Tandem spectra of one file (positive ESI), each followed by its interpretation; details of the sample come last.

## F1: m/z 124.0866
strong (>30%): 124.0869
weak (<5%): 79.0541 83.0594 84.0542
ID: Ion formula C6H10N3+; adduct and structure open. Elutes at 9.8 min.

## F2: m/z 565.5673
strong (>30%): 282.2802 [C18H36NO+] 299.3053 [C18H39N2O+] 310.3134 565.5684 [C36H73N2O2+ precursor]
medium (5-30%): 281.2933 [C18H37N2+] 283.2867 300.3108 309.3257 [C20H41N2+] 311.3132 327.3363 [C20H43N2O+]
weak (<5%): 328.3447
ID: Likely N-[2-(hexadecanoylamino)ethyl]octadecanamide, CCCCCCCCCCCCCCCCCC(=O)NCCNC(=O)CCCCCCCCCCCCCCC or a close isomer (C36H72N2O2, [M+H]+). Elutes at 9.5 min.
Possible structures for C36H72N2O2 [M+H]+ (probability): N-[2-(hexadecanoylamino)ethyl]octadecanamide, CCCCCCCCCCCCCCCCCC(=O)NCCNC(=O)CCCCCCCCCCCCCCC 72%; none of these 28%

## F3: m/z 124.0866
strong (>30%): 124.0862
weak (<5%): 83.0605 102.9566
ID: Ion formula C6H10N3+; adduct and structure open. This scan alone may not settle the call. Elutes at 8.7 min.

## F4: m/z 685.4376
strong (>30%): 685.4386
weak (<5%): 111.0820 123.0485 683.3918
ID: Ion formula probably C42H63NaO4P+. Another ion of the same compound would help confirm this. Elutes at 9.9 min.

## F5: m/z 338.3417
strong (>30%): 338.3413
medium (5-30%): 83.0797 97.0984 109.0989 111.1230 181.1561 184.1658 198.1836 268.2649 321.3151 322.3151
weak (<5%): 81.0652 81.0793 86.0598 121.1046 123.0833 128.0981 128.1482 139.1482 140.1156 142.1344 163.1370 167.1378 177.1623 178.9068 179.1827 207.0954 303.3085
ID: Ion formula probably C22H44NO+. Elutes at 7.8 min.

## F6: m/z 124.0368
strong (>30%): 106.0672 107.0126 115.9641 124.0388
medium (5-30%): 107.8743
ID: Ion formula probably C4H7NNaO2+. This scan alone may not settle the call. Elutes at 7.7 min.

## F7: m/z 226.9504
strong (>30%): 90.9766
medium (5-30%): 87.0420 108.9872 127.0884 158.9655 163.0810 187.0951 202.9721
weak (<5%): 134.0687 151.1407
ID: Reads as salt cluster ion (C3HO4F3Na3+). This scan alone may not settle the call. Elutes at 10.0 min.

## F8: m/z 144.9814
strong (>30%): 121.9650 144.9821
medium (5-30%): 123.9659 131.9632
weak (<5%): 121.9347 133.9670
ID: Likely inorganic or metal-containing ion. Elutes at 10.0 min.

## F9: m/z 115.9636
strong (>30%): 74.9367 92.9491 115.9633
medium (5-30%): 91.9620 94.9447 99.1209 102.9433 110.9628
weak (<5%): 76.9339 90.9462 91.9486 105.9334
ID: Likely inorganic or metal-containing ion. Elutes at 10.0 min.

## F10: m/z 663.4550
strong (>30%): 251.0485 327.0788 383.1417 [C22H24O4P+] 439.2083 440.2077 [C26H33O4P+•] 495.2682 [C30H40O4P+] 496.2713 607.3932 [C38H56O4P+] 663.4518 [C42H64O4P+ precursor]
medium (5-30%): 136.0603 147.1176 [C11H15+] 183.0576 197.0811 215.0277 233.0365 [C12H10O3P+] 307.1068 308.1150 328.0830 383.2018 384.1451 441.1877 551.3297 [C34H48O4P+] 552.3232 553.3412 [C34H50O4P+] 591.0583 608.3080 608.3930 659.0620
ID: [M+H]+ of C42H63O4P, probably Tris(2,4-di-tert-butylphenyl)phosphate, CC(C)(C)c1ccc(OP(=O)(Oc2ccc(C(C)(C)C)cc2C(C)(C)C)Oc2ccc(C(C)(C)C)cc2C(C)(C)C)c(C(C)(C)C)c1. Elutes at 9.9 min.
Possible structures for C42H63O4P [M+H]+ (probability): Tris(2,4-di-tert-butylphenyl)phosphate, CC(C)(C)c1ccc(OP(=O)(Oc2ccc(C(C)(C)C)cc2C(C)(C)C)Oc2ccc(C(C)(C)C)cc2C(C)(C)C)c(C(C)(C)C)c1 78%; none of these 22%

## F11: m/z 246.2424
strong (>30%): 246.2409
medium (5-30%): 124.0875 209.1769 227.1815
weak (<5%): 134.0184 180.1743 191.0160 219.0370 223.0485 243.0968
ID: Ion formula probably C14H32NO2+. Elutes at 3.1 min.

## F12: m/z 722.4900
strong (>30%): 327.0800 383.1403 439.2045 [C26H32O4P+] 495.2678 [C30H40O4P+] 607.3944 663.4554 [C42H64O4P+] 685.4330
medium (5-30%): 251.0436 307.1094 328.0818 440.2110 [C26H33O4P+•] 496.2738 497.2729 551.3300 [C34H48O4P+] 552.3285 608.3893 [C37H55NO4P+] 664.4500 [C41H63NO4P+] 665.4612 686.4388
weak (<5%): 228.0937 439.2482 609.3959 685.3603
ID: Ion formula probably C44H69NO5P+. Elutes at 9.9 min.

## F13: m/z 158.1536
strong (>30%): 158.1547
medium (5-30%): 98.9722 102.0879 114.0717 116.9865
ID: Ion formula probably C9H20NO+. Elutes at 3.3 min.

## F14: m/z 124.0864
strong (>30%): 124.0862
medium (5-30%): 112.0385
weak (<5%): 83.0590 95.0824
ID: Ion formula C6H10N3+; adduct and structure open. This scan alone may not settle the call. Elutes at 9.3 min.

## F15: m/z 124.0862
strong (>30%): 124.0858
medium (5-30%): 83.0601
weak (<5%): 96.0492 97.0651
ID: Ion formula C6H10N3+; adduct and structure open. This scan alone may not settle the call. Elutes at 8.3 min.

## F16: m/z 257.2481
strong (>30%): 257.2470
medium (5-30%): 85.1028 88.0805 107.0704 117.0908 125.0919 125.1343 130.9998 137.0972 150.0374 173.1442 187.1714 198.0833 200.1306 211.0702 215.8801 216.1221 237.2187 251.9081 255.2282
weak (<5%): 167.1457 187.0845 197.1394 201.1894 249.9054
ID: Ion formula C16H33O2+; adduct and structure open. This scan alone may not settle the call. Elutes at 6.8 min.

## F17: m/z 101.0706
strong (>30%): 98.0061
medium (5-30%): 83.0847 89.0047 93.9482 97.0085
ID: Ion formula probably C4H9N2O+. Some main peaks are unassigned, so the spectrum may be mixed. Elutes at 10.0 min.

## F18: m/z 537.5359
strong (>30%): 281.2959 [C18H37N2+] 282.2803 [C18H36NO+] 299.3071 [C18H39N2O+] 537.5341 [C34H69N2O2+ precursor]
medium (5-30%): 283.2841 300.3072
ID: Tentatively N-[2-(hexadecanoylamino)ethyl]hexadecanamide, CCCCCCCCCCCCCCCC(=O)NCCNC(=O)CCCCCCCCCCCCCCC or a related isomer (C34H68N2O2, [M+H]+). Elutes at 7.5 min.
Possible structures for C34H68N2O2 [M+H]+ (probability): N-[2-(hexadecanoylamino)ethyl]hexadecanamide, CCCCCCCCCCCCCCCC(=O)NCCNC(=O)CCCCCCCCCCCCCCC 66%; none of these 34%

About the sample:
Sample metadata: blank injection
